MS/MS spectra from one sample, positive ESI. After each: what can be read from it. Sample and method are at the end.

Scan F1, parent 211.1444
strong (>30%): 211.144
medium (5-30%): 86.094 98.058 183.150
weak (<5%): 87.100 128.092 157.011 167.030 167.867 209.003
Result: Composition C11H19N2O2+; not identified further. Retention 269 s.

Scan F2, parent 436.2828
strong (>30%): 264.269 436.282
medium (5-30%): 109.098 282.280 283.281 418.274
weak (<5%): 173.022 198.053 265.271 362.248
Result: Composition C21H43NO6P+; not identified further. This scan alone may not settle the call. Retention 270 s.

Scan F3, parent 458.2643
strong (>30%): 285.244 [C20H31N+•] 415.223 [C19H37NaO6P+ loss of C2H5N]
medium (5-30%): 95.086 [C7H11+] 98.984 145.999 [C4H5NO3P+] 155.005 228.005 255.241 282.844 449.201
Result: Probably LPE O-16:2, C21H42NO6P, as [M+Na]+. This ion alone may not settle the call. (p = 0.76). Retention 271 s.

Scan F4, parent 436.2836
strong (>30%): 264.268 [C18H34N+] 418.270 [C21H41NO5P+ loss of H2O] 436.284 [precursor]
medium (5-30%): 81.069 [C6H9+] 110.096 [C7H12N+] 142.027 [C2H9NO4P+] 155.010 [C3H8O5P+] 265.275 282.280 362.243
Result: A weak lead: LPE O-16:2, C21H42NO6P, [M+H]+. (p = 0.53). Retention 271 s.

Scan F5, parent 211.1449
strong (>30%): 211.144 [precursor]
medium (5-30%): 86.096 [C5H12N+] 98.060 [C5H8NO+] 114.091 [C6H12NO+ loss of C5H7NO] 138.127 [C9H16N+ loss of C2H3NO2]
weak (<5%): 111.052 154.072 161.986 165.009 168.945
Result: [M+H]+ of C11H18N2O2; a weak lead is Cyclo(proline-leucine), CC(C)CC1NC(=O)C2CCCN2C1=O or something close to it. Likely class: Carboxylic acids and derivatives. (p = 0.64). Retention 272 s.
Structure candidates for C11H18N2O2 [M+H]+, most likely first: 0.39 Cyclo(proline-leucine), CC(C)CC1NC(=O)C2CCCN2C1=O; 0.03 CCCCC1NC(=O)C2CCCN2C1=O; 0.58 other

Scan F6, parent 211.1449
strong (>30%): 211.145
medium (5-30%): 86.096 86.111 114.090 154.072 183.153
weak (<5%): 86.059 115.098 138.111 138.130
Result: [M+H]+ of C11H18N2O2; a weak lead is Cyclo(proline-leucine), CC(C)CC1NC(=O)C2CCCN2C1=O or something close to it. Retention 272 s.

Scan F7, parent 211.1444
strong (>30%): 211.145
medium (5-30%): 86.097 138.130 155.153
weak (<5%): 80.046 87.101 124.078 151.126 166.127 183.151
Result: [M+H]+ of C11H18N2O2; probably Cyclo(proline-leucine), CC(C)CC1NC(=O)C2CCCN2C1=O or a near isomer. Retention 275 s.

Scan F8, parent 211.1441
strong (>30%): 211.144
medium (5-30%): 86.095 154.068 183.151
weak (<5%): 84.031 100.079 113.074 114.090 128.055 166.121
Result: Best ion formula, uncertain: C11H19N2O2+. Retention 284 s.

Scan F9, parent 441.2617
strong (>30%): 155.010 [C3H8O5P+]
medium (5-30%): 98.984 [H4O4P+] 173.022 229.049 269.244
weak (<5%): 97.101
Result: Probably LPG O-14:1, C20H41O8P, as [M+H]+. (p = 0.73). Retention 284 s.

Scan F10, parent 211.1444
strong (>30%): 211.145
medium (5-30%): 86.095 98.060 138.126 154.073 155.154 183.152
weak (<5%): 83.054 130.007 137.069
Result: Composition C11H19N2O2+; not identified further. Retention 284 s.

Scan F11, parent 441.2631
strong (>30%): 155.011 [C3H8O5P+] 229.049
medium (5-30%): 80.951 97.102 [C7H13+] 98.984 [H4O4P+] 111.119 173.022 269.248 [C17H33O2+] 367.220 441.264 [precursor]
Result: Probably LPG O-14:1, C20H41O8P, as [M+H]+. (p = 0.71). Retention 285 s.

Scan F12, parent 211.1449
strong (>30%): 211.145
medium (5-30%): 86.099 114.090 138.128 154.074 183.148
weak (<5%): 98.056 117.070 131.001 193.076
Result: [M+H]+ of C11H18N2O2: Cyclo(proline-leucine), CC(C)CC1NC(=O)C2CCCN2C1=O, or an isomer much like it. Retention 289 s.

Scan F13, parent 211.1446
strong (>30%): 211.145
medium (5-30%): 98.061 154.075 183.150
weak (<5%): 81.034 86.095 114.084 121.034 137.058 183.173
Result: Composition C11H19N2O2+; not identified further. Retention 291 s.

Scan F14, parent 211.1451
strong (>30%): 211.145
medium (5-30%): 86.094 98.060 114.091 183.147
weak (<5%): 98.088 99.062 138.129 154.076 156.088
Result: Best ion formula, uncertain: C11H19N2O2+. Retention 292 s.

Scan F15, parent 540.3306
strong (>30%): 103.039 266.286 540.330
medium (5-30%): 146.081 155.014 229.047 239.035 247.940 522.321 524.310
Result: Small ions: 146.081 C6H12NO3+, 103.039 C4H7O3+. Retention 292 s.

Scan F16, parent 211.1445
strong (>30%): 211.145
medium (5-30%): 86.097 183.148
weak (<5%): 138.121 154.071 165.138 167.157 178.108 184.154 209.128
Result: Ion C11H19N2O2+, likely [M+H]+ of C11H18N2O2; structure open. Retention 294 s.

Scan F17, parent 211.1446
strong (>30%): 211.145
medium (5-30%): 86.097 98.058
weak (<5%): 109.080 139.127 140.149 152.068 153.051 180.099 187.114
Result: Ion C11H19N2O2+, likely [M+H]+ of C11H18N2O2; structure open. Retention 295 s.

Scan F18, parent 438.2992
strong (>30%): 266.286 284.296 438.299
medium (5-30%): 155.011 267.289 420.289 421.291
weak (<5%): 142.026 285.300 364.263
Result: Composition C21H45NO6P+; not identified further. Retention 296 s.

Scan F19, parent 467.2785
strong (>30%): 98.984 [H4O4P+] 155.010 [C3H8O5P+] 173.023 229.050
medium (5-30%): 95.080 123.117 [C9H15+] 191.180 [C14H23+] 229.090 362.672 372.263
Result: Best ion formula, uncertain: C22H44O8P+. Likely class: Glycerophospholipids. (p = 0.65). Retention 299 s.

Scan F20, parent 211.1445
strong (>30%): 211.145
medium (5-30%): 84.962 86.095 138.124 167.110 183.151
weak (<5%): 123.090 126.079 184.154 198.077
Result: Ion C11H19N2O2+, likely [M+H]+ of C11H18N2O2; structure open. Retention 299 s.

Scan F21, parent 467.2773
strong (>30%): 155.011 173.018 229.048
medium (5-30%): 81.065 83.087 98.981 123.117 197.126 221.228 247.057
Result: Best ion formula, uncertain: C22H44O8P+. Retention 301 s.

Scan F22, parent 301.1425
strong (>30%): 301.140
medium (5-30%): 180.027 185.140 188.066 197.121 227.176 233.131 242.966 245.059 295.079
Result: Best ion formula, uncertain: C16H22NaO4+. This scan alone may not settle the call. Retention 302 s.

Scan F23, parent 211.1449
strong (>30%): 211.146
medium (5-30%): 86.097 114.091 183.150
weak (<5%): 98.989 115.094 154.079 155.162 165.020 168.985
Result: Mass differences fit CO to 183.150. Small ions: 114.091 C6H12NO+, 86.097 C5H12N+. Possible markers: 86.097 (leucine or isoleucine immonium). Retention 305 s.

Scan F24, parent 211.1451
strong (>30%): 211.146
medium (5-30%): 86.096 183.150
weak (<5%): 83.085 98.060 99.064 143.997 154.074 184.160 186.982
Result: Mass differences fit CO to 183.150. Small ions: 98.060 C5H8NO+, 86.096 C5H12N+, 83.085 C6H11+. Possible markers: 86.096 (leucine or isoleucine immonium). Retention 306 s.

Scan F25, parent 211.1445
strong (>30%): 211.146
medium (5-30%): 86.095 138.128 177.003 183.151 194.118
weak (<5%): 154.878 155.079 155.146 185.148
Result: Mass differences fit NH3 to 194.118. Small ions: 138.128 C9H16N+. Retention 307 s.

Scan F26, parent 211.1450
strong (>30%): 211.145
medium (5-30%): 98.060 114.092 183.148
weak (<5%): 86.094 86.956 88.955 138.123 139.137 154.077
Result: [M+H]+ of C11H18N2O2; probably Cyclo(proline-leucine), CC(C)CC1NC(=O)C2CCCN2C1=O or a near isomer. Retention 308 s.

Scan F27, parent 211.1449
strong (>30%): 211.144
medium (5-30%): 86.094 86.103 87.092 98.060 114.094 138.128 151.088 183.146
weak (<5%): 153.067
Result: [M+H]+ of C11H18N2O2; a weak lead is Cyclo(proline-leucine), CC(C)CC1NC(=O)C2CCCN2C1=O or something close to it. Retention 309 s.

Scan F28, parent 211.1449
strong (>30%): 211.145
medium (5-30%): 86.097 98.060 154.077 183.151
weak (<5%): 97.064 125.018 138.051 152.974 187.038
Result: Best ion formula, uncertain: C11H19N2O2+. Retention 310 s.

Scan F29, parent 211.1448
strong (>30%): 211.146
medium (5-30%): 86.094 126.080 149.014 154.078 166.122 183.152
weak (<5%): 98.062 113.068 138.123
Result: Mass differences fit CH3NO to 166.122. Small ions: 166.122 C10H16NO+. Retention 311 s.

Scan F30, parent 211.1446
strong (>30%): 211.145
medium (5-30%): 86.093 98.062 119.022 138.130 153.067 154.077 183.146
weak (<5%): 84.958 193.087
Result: Best ion formula, uncertain: C11H19N2O2+. Retention 312 s.

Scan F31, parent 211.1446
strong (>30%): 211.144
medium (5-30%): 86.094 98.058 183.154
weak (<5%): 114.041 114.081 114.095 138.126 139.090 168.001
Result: Composition C11H19N2O2+; not identified further. Retention 316 s.

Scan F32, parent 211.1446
strong (>30%): 211.144 [precursor]
medium (5-30%): 86.096 [C5H12N+] 183.149 [C10H19N2O+ loss of CO]
weak (<5%): 85.935 98.054 115.095 129.980 138.126 155.144 [C10H19O+ loss of CN2O] 195.141
Result: Ion C11H19N2O2+, likely [M+H]+ of C11H18N2O2; structure open. Likely class: Carboxylic acids and derivatives. (p = 0.85). Retention 316 s.
Structure candidates for C11H18N2O2 [M+H]+, most likely first: 0.29 Cyclo(proline-leucine), CC(C)CC1NC(=O)C2CCCN2C1=O; 0.71 other

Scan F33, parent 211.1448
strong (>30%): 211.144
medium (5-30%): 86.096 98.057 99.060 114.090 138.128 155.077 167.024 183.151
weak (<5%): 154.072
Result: Composition C11H19N2O2+; not identified further. Retention 317 s.

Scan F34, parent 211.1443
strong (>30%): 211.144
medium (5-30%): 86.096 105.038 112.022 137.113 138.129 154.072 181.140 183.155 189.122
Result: Composition C11H19N2O2+; not identified further. This scan alone may not settle the call. Retention 318 s.

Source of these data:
Study organism: Homo sapiens
MS platform: maXis
This injection: extract: SPE, 100% methanol elution; setting: anaerobic; method: C18 reverse phase, positive ESI, maXis Impact HD; material: culture supernatant; medium: reinforced clostridial medium
Project: HMP cultures full set
